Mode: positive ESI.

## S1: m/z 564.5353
282.2788 (100, C18H36NO+), 546.5255 (88, C36H68NO2+ (H2O lost)), 547.5273 (52), 265.2529 (22, C18H33O+), 283.2830 (21), 300.2915 (15), 247.2419 (13, C18H31+), 564.5368 (13, C36H70NO3+ (precursor)), 529.4970 (13, C36H65O2+ (H2O + NH3 lost)), 135.1162 (10, C10H15+), 518.5275 (9, C35H68NO+ (CH2O2 lost)), 530.5024 (7), 548.5312 (7), 149.1306 (7), 139.1132 (7), 163.1485 (6, C12H19+), 266.2581 (6), 109.1012 (6, C8H13+), 111.1153 (5), 180.1772 (5), 95.0866 (5), 511.4883 (5, C36H63O+ (2 H2O + NH3 lost))
ID: Likely the lipid Cer 36:2;O2 (C36H69NO3, [M+H]+). (p = 0.78). It comes off at 647 s.

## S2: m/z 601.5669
339.3383 (100, C21H43N2O+), 365.3531 (94, C23H45N2O+), 601.5682 (33, C39H73N2O2+ (precursor)), 322.3106 (29, C21H40NO+), 340.3415 (29), 366.3562 (25), 348.3269 (22, C23H42NO+), 86.0971 (10, C5H12N+), 349.3289 (7), 323.3124 (5), 103.1245 (4), 341.3437 (4), 367.3604 (2)
ID: Ion C39H73N2O2+, likely [M+H]+ of C39H72N2O2; structure open. (p = 0.89). It comes off at 650 s.
Structure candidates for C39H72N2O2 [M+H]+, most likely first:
- CCCCCC=CCC=CCCCCCCCC(=O)NCCCCCNC(=O)CCCCCCCC=CCCCCCC (in silico) (21%)
- not listed (79%)

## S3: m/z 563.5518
310.3107 (100, C20H40NO+), 327.3376 (93, C20H43N2O+), 325.3215 (90, C20H41N2O+), 308.2950 (87, C20H38NO+), 563.5519 (43, C36H71N2O2+ (precursor)), 328.3412 (25), 326.3238 (21), 309.2977 (21), 311.3147 (18), 282.2809 (12), 299.3058 (10, C18H39N2O+), 72.0814 (9, C4H10N+), 336.3246 (8, C22H42NO+), 353.3533 (8, C22H45N2O+), 329.3388 (4), 262.2526 (4), 239.2356 (3), 325.2650 (3), 300.3109 (3), 337.3309 (3), 237.2227 (2)
ID: Ion C36H71N2O2+, likely [M+H]+ of C36H70N2O2; structure open. (p = 0.90). It comes off at 666 s.
Structure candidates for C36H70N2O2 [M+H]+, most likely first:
- CCCCCCC=CCCCCCCCC(=O)NCCCCNC(=O)CCCCCCCCCCCCCCC (in silico) (14%)
- N-[2-(hexadecanoylamino)ethyl]octadec-9-enamide, CCCCCCCCC=CCCCCCCCC(=O)NCCNC(=O)CCCCCCCCCCCCCCC (8%)
- CCCCCCCCC=CCCCCCCCC(=O)NCCCCNC(=O)CCCCCCCCCCCCC (in silico) (6%)
- not listed (72%)

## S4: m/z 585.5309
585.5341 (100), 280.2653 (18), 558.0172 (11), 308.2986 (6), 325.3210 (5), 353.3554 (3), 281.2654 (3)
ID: Ion formula C36H70N2NaO2+; adduct and structure open. This ion alone may not settle the call. It comes off at 667 s.

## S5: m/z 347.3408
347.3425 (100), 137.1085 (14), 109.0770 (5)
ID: Ion formula probably C23H43N2+. A better scan would help confirm this. It comes off at 668 s.

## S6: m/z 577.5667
341.3526 (100, C21H45N2O+), 339.3369 (91, C21H43N2O+), 577.5679 (37, C37H73N2O2+ (precursor)), 322.3108 (33, C21H40NO+), 340.3400 (29), 324.3264 (28, C21H42NO+), 342.3563 (24), 86.0967 (17, C5H12N+), 313.3199 (10, C19H41N2O+), 367.3664 (10), 325.3276 (8), 323.3138 (7), 103.1225 (5, C5H15N2+), 343.3617 (3), 296.2957 (3), 314.3261 (2), 350.3421 (2), 368.3701 (2)
ID: Ion C37H73N2O2+, likely [M+H]+ of C37H72N2O2; structure open. (p = 0.77). It comes off at 675 s.
Structure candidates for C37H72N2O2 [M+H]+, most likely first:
- CCCCCCC=CCCCCCCCC(=O)NCCCCCNC(=O)CCCCCCCCCCCCCCC (in silico) (21%)
- not listed (79%)

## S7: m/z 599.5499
599.5492 (100, C37H72N2NaO2+ (precursor)), 367.3671 (7, C23H47N2O+), 339.3359 (6, C21H43N2O+), 350.3356 (2)
ID: Ion C37H72N2NaO2+, likely [M+Na]+ of C37H72N2O2; structure open. This ion alone may not settle the call. (p = 0.72). It comes off at 675 s.

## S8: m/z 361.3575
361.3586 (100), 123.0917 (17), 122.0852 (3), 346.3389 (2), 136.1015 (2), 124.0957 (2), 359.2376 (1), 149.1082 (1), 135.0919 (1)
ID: Low-mass fragments fit 135.0919 C8H11N2+, 123.0917 C7H11N2+. Ranked ion formulas (unconfirmed): C24H45N2+ (score 0.27, explains 38%). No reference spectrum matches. It comes off at 689 s.

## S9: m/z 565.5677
327.3367 (100, C20H43N2O+), 310.3110 (95, C20H40NO+), 328.3407 (26), 565.5686 (25, C36H73N2O2+ (precursor)), 311.3138 (23), 72.0819 (4), 329.3423 (3), 239.2378 (3), 312.3194 (3), 309.3272 (2)
ID: Tentatively N-[4-(hexadecanoylamino)butyl]hexadecanamide, CCCCCCCCCCCCCCCC(=O)NCCCCNC(=O)CCCCCCCCCCCCCCC or a related isomer (C36H72N2O2, [M+H]+). (p = 0.69). It comes off at 704 s.
Structure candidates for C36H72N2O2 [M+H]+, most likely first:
- N-[4-(hexadecanoylamino)butyl]hexadecanamide, CCCCCCCCCCCCCCCC(=O)NCCCCNC(=O)CCCCCCCCCCCCCCC (69%)
- N-[2-(hexadecanoylamino)ethyl]octadecanamide, CCCCCCCCCCCCCCCCCC(=O)NCCNC(=O)CCCCCCCCCCCCCCC (4%)
- not listed (27%)

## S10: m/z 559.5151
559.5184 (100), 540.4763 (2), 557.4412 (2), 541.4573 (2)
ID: Ion formula C34H68N2NaO2+; adduct and structure open. This ion alone may not settle the call. It comes off at 718 s.

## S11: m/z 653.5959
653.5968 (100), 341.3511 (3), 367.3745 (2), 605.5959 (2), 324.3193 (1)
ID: Ion formula C41H78N2NaO2+; adduct and structure open. This ion alone may not settle the call. It comes off at 721 s.

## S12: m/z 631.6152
367.3689 (100, C23H47N2O+), 368.3733 (25), 631.6132 (25, C41H79N2O2+ (precursor)), 350.3416 (25, C23H44NO+), 86.0966 (7, C5H12N+), 351.3462 (7), 628.5789 (2), 103.1228 (2), 369.3713 (2), 367.3062 (2)
ID: Tentatively N-[5-[[(Z)-octadec-9-enoyl]amino]pentyl]octadec-9-enamide, CCCCCCCCC=CCCCCCCCC(=O)NCCCCCNC(=O)CCCCCCCC=CCCCCCCCC or a related isomer (C41H78N2O2, [M+H]+). (p = 0.62). It comes off at 722 s.
Structure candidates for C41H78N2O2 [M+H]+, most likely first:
- N-[5-[[(Z)-octadec-9-enoyl]amino]pentyl]octadec-9-enamide, CCCCCCCCC=CCCCCCCCC(=O)NCCCCCNC(=O)CCCCCCCC=CCCCCCCCC (62%)
- not listed (38%)

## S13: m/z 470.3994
470.4017 (100, C31H52NO2+ (precursor)), 204.1016 (10, C12H14NO2+), 117.9605 (4), 467.5406 (4)
ID: Ion formula probably C31H52NO2+. (p = 0.64). It comes off at 742 s.

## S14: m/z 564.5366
308.2955 (100, C20H38NO+), 282.2793 (62, C18H36NO+), 300.2926 (28), 326.3056 (21, C20H40NO2+), 309.2977 (17), 283.2877 (13), 310.3126 (11), 550.5560 (8), 284.2905 (7), 280.2631 (7, C18H34NO+), 327.3133 (7), 301.2920 (6), 561.4014 (6), 311.3111 (4)
ID: Ion C36H70NO3+, likely [M+H]+ of C36H69NO3; structure open. (p = 0.88). It comes off at 748 s.
Structure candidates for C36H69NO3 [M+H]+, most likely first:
- N-hexadecanoyl-N-(2-hydroxyethyl)octadec-9-enamide, CCCCCCCCC=CCCCCCCCC(=O)N(CCO)C(=O)CCCCCCCCCCCCCCC (19%)
- CCCCCCCCC=CCCCCCCCC(=O)NCCOC(=O)CCCCCCCCCCCCCCC (in silico) (10%)
- CCCCCCCCC=CCCCCCCCC(=O)OCCNC(=O)CCCCCCCCCCCCCCC (in silico) (7%)
- not listed (64%)

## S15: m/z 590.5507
308.2960 (100, C20H38NO+), 326.3069 (27), 309.2969 (20), 587.5197 (7), 310.3092 (6, C20H40NO+), 327.3110 (6), 308.2497 (4)
ID: Tentatively 2-[(9Z)-octadecenoylamino]ethyl (9Z)-octadecenoate, CCCCCCCCC=CCCCCCCCC(=O)NCCOC(=O)CCCCCCCC=CCCCCCCCC or a related isomer (C38H71NO3, [M+H]+). (p = 0.61). It comes off at 750 s.
Structure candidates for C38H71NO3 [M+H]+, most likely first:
- 2-[(9Z)-octadecenoylamino]ethyl (9Z)-octadecenoate, CCCCCCCCC=CCCCCCCCC(=O)NCCOC(=O)CCCCCCCC=CCCCCCCCC (61%)
- not listed (39%)

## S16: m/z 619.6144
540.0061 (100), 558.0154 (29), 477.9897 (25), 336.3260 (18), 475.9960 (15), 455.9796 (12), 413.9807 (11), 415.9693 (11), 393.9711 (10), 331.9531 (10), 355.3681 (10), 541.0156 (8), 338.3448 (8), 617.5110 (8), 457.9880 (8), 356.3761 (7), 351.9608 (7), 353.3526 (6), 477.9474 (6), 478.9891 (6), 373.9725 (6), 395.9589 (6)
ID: Likely inorganic or metal-containing ion. (p = 0.80). It comes off at 767 s.

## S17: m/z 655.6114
655.6125 (100, C41H80N2NaO2+ (precursor)), 607.6140 (3, C39H79N2O2+ (C2HNa lost)), 369.3841 (2, C23H49N2O+), 341.3496 (2), 608.6180 (1)
ID: Ion C41H80N2NaO2+, likely [M+Na]+ of C41H80N2O2; structure open. This ion alone may not settle the call. (p = 0.85). It comes off at 778 s.

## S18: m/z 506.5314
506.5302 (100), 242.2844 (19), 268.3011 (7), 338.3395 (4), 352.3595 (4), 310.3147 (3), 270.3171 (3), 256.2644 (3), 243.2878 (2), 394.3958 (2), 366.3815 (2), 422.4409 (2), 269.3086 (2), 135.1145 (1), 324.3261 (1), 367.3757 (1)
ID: Ion formula probably C34H68NO+. A better scan would help confirm this. It comes off at 786 s.

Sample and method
Source given for the study: food metagenome
Instrument: maXis
This injection: extract: ethanol-water; method: C18 reverse phase, positive ESI, maXis Impact HD; material: food
Title: GFOP - Food - Plate1-26;28
